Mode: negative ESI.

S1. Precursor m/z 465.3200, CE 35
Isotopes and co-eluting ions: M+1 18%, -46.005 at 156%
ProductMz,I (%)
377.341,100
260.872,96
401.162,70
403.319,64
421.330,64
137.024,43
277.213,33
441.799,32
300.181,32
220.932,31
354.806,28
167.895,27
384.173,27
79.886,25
Losses from the precursor: CO2 to 421.330. Tentative composition C25H46NaO6-. This ion alone may not settle the call. Much of the strong signal is not assigned to this ion. Eluted at 2.3 min.

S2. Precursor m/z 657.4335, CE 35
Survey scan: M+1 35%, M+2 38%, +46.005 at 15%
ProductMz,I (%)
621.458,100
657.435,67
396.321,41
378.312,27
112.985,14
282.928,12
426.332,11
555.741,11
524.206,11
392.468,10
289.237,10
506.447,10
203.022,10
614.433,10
Tentative composition C37H62NaO8-. This ion alone may not settle the call. Eluted at 2.8 min.

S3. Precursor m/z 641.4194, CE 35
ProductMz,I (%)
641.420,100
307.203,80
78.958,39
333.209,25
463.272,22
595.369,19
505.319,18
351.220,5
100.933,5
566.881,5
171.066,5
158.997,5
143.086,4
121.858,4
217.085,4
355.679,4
Formula candidates: C35H62O8P-, score 0.53. If right, neutral C35H63O8P, [M-H]-. Under C35H62O8P-: fragment formulas: 595.369 C33H56O7P-, 333.209 C20H29O4-, 171.066 C8H11O4-, 78.958 O3P-. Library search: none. Eluted at 3.8 min.

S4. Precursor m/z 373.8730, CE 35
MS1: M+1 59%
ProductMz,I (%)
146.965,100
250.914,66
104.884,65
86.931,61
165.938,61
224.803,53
Reads as inorganic or metal-containing ion. Estimated probability 0.65. Eluted at 1.6 min.

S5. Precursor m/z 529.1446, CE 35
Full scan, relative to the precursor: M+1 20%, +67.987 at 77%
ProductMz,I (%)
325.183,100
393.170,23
Formula candidates: C18H30N2O14P-, score 0.12. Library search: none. Eluted at 1.9 min.

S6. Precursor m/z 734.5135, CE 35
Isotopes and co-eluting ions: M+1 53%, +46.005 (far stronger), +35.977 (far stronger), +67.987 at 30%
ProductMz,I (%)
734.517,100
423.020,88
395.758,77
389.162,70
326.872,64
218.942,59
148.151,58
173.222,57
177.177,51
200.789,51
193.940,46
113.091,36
The ion is C38H68N7O7-. This ion alone may not settle the call. Much of the strong signal is not assigned to this ion. Eluted at 2.1 min.

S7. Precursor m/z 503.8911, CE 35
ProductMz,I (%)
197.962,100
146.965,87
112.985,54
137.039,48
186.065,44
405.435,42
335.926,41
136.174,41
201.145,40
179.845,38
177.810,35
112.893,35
Reads as inorganic or metal-containing ion. Estimated probability 0.65. Eluted at 1.6 min.

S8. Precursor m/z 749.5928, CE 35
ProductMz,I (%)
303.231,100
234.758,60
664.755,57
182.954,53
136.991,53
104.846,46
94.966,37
Tentative composition C45H81O8-. Eluted at 2.5 min.

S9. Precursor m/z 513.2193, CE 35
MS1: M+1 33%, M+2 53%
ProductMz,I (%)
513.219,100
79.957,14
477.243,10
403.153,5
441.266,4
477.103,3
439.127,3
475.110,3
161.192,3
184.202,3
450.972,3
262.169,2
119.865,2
Losses from the precursor: HCl to 477.243. Formula candidates: C25H38ClN2O5S-, score 0.08. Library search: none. Eluted at 2.2 min.

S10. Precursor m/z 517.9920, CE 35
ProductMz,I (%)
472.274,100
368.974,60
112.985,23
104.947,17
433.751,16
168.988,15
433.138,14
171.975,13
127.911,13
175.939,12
Reads as inorganic or metal-containing ion. Estimated probability 0.65. The spectrum may be mixed. Eluted at 1.7 min.

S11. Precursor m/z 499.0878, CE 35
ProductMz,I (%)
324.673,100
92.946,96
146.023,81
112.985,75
Reads as inorganic or metal-containing ion. Estimated probability 0.65. Eluted at 2.4 min.

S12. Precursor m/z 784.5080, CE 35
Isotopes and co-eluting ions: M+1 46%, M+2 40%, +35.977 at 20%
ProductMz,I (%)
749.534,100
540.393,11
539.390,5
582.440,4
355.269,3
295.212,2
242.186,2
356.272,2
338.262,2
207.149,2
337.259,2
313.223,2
C39H71ClN7O7-; most likely C39H71N7O7 as [M+Cl]-. No structure assigned. Likely class: Carboxylic acids and derivatives. This scan alone may not settle the call. Estimated probability 0.84. Eluted at 2.1 min.

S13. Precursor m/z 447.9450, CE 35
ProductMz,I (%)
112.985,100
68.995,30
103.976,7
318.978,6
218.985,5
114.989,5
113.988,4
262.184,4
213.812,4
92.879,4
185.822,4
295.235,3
Reads as inorganic or metal-containing ion. Estimated probability 0.65. Eluted at 1.6 min.

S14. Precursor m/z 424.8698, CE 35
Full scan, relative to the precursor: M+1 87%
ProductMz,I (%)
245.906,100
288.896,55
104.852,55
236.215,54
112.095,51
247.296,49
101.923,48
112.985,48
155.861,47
Reads as inorganic or metal-containing ion. Estimated probability 0.65. Eluted at 1.5 min.

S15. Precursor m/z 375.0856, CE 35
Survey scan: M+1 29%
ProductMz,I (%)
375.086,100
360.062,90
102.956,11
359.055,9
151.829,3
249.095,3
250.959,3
C22H15O6-; most likely C22H16O6 as [M-H]-. No structure assigned. Estimated probability 0.84. Eluted at 2.3 min.

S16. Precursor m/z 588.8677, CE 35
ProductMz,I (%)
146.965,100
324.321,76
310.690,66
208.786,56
Reads as inorganic or metal-containing ion. Estimated probability 0.65. Eluted at 1.6 min.

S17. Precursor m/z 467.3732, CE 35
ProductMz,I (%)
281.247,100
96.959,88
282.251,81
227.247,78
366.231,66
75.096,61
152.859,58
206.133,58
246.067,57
Tentative composition C28H51O5-. This scan alone may not settle the call. The spectrum may be mixed. Eluted at 2.9 min.

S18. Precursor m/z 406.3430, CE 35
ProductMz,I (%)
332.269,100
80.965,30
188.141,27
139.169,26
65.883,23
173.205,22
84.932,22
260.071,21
Formula candidates: C24H44N3O2-, score 0.09. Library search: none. The spectrum may be mixed. Eluted at 2.6 min.

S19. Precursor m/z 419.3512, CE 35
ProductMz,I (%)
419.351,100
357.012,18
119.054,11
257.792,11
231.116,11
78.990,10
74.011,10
The ion is C27H47O3-. May be an in-source fragment. The spectrum may be mixed. Eluted at 2.6 min.

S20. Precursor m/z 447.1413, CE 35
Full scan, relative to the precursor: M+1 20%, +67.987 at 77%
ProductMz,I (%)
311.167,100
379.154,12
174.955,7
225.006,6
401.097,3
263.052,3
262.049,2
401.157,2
No formula scored well. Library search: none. Eluted at 1.8 min.

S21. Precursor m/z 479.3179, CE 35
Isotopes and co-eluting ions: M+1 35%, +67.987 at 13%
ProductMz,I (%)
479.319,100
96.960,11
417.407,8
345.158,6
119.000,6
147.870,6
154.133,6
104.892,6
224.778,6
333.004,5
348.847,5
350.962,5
Tentative composition C28H45O6-. The selected precursor is its M+2 isotope peak. Eluted at 3.0 min.

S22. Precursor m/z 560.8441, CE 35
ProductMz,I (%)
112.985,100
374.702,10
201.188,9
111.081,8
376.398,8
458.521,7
Reads as inorganic or metal-containing ion. Estimated probability 0.65. The spectrum may be mixed. Eluted at 1.6 min.

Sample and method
Organism: Homo sapiens
MS platform: Obitrap ID-X Tribrid
Study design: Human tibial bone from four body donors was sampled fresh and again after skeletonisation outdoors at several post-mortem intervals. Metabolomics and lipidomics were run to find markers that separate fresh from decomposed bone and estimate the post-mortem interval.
This injection: clinical group: deceased body donor; method: HILIC, negative ESI, metabolomics; material: tibial bone; time: 219 days post-mortem; decomposition stage: Skeletonised
Title: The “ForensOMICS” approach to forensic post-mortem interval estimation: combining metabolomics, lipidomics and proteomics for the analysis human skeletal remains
